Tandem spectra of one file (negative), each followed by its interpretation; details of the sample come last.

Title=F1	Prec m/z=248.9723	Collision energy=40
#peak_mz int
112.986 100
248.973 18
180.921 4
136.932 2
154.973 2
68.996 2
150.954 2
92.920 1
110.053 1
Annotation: Reads as inorganic or metal-containing ion. A better scan would help confirm this. Confidence 0.78. The spectrum may be mixed. RT 7.1 min.

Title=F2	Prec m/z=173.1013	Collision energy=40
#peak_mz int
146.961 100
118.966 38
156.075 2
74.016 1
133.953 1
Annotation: Reads as inorganic or metal-containing ion. Confidence 0.80. RT 7.1 min.

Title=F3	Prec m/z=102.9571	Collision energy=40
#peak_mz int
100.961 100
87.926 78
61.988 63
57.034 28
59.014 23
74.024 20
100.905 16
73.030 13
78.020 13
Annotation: Formula: undetermined. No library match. The spectrum may be mixed. RT 7.1 min.

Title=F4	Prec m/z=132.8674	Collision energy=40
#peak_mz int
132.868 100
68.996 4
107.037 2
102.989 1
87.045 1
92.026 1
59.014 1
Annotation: Formula: undetermined. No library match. RT 7.2 min.

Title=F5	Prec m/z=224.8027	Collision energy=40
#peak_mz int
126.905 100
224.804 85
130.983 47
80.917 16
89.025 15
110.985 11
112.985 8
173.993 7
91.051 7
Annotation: Reads as inorganic or metal-containing ion. Confidence 0.80. RT 7.2 min.

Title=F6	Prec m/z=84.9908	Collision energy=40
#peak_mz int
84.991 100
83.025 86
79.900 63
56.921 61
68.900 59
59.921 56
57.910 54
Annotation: Reads as inorganic or metal-containing ion. Confidence 0.65. RT 7.2 min.

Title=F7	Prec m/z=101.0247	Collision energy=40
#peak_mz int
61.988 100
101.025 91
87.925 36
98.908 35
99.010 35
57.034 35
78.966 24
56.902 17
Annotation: Neutral losses: CO2 to 57.034. Formula: undetermined. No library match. RT 7.2 min.

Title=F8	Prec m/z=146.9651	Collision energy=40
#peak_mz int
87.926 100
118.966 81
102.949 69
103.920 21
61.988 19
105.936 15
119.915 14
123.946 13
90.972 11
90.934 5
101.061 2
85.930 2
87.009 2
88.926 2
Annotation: Reads as inorganic or metal-containing ion. Confidence 0.80. The spectrum may be mixed. RT 7.2 min.

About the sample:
Organism: Caenorhabditis elegans
Fraction: 4-4.5 min
Treatment: heat shock
Method: negative mode
This injection: fractionation: fraction 4-4.5 min
Project: Heatshock response of C. elegans using IROA (II)
